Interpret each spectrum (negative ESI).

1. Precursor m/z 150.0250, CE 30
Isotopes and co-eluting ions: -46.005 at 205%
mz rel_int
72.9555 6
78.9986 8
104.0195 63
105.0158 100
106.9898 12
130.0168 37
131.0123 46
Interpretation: Neutral losses: HF to 130.0168, CH2O2 to 104.0195. No formula scored well. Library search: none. Elutes at 19.2 min.

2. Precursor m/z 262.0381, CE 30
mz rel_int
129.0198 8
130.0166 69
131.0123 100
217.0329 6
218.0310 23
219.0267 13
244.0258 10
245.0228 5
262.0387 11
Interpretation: Reads as metal adduct ion. (p = 0.60). Elutes at 19.2 min.

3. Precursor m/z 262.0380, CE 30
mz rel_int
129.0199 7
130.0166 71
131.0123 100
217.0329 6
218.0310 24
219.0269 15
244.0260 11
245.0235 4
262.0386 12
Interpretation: Reads as metal adduct ion. (p = 0.60). Elutes at 19.1 min.

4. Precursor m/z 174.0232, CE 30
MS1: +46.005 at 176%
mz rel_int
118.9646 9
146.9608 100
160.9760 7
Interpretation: Reads as inorganic or metal-containing ion. (p = 0.80). Elutes at 19.2 min.

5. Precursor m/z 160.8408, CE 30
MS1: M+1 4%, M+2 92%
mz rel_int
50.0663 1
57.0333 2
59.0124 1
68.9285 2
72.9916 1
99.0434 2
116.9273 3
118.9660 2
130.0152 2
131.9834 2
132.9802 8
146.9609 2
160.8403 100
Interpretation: Reads as inorganic or metal-containing ion. (p = 0.80). Elutes at 19.2 min.

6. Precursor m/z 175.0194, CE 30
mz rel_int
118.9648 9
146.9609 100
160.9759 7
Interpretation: Reads as inorganic or metal-containing ion. (p = 0.80). Elutes at 19.2 min.

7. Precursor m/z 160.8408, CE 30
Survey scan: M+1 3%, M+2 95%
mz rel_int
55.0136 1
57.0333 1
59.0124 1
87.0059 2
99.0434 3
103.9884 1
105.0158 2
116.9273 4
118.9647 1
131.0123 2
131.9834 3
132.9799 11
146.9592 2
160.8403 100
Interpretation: Reads as inorganic or metal-containing ion. A better scan would help confirm this. (p = 0.78). Elutes at 19.1 min.

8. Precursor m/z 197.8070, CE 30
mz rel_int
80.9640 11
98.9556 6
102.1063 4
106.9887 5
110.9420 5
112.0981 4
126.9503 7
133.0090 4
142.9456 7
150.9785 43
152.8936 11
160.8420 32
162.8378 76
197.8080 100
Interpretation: Reads as inorganic or metal-containing ion. (p = 0.80). Elutes at 19.1 min.

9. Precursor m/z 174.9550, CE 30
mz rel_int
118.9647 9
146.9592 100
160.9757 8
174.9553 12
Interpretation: Reads as calcium adduct ion (CaC3H3O6-). (p = 0.89). Elutes at 19.2 min.

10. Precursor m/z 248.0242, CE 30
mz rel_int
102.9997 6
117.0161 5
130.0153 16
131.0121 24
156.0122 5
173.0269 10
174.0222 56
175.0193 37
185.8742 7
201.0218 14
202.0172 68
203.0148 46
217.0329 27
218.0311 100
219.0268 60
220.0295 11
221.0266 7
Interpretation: Neutral losses: CH2O2 to 202.0172, C2H2O3 to 174.0222. No formula scored well. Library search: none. Elutes at 19.1 min.

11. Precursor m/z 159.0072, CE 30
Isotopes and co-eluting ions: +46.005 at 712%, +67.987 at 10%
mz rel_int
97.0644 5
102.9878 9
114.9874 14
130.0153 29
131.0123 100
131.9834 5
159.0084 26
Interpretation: Likely formula C9H4O3 ([M-H]-, ion C9H3O3-). (p = 0.84). Elutes at 19.1 min.

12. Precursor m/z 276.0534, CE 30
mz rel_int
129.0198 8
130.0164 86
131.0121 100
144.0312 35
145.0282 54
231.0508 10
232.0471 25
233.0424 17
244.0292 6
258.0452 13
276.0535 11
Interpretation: Ranked ion formulas (unconfirmed): C13H11ClN3O2- 0.18. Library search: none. Elutes at 19.1 min.

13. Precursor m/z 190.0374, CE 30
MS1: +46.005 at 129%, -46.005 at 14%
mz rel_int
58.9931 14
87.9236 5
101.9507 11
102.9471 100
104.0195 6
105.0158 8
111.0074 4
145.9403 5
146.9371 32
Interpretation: Reads as inorganic or metal-containing ion. (p = 0.80). Elutes at 19.0 min.

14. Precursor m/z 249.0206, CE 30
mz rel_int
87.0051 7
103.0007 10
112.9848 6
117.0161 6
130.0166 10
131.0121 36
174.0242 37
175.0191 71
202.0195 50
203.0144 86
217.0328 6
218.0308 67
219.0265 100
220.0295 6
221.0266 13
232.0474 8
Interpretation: Neutral losses: CH2O2 to 203.0144, C2H2O3 to 175.0191. No formula scored well. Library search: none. Elutes at 19.1 min.

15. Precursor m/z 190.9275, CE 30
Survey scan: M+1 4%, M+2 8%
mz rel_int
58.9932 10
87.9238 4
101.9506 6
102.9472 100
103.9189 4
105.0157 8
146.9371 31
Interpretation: Reads as inorganic or metal-containing ion. (p = 0.80). Elutes at 19.2 min.

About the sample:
Species: Homo sapiens
Mass spectrometer: Agilent 6545 QTOF
Strain: MDA-MB-231
Extract: 80% methanol
Material: breast cancer cells
Genotype: KDM2B knockdown (shKDM2B)
Sample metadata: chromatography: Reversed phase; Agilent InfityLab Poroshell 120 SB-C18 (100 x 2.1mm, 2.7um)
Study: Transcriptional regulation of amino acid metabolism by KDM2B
